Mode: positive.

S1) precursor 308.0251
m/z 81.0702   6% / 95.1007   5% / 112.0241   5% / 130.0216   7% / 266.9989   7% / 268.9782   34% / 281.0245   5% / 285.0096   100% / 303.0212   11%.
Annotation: Reads as siloxane background ion. Elutes at 11.5 min.

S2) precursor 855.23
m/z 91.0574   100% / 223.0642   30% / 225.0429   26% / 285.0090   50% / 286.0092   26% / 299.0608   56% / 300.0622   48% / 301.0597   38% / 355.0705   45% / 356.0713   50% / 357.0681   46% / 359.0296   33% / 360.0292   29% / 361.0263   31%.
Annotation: Reads as siloxane background ion. Elutes at 12.1 min.

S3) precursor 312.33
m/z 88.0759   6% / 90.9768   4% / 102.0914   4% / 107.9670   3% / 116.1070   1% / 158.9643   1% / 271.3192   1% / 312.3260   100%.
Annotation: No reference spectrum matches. Formula: undetermined. Fragments with one fitting formula: 102.0914 C5H12NO+, 88.0759 C4H10NO+. Elutes at 12.4 min.

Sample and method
Source given for the study: environmental samples
Instrument: Q Exactive
Sample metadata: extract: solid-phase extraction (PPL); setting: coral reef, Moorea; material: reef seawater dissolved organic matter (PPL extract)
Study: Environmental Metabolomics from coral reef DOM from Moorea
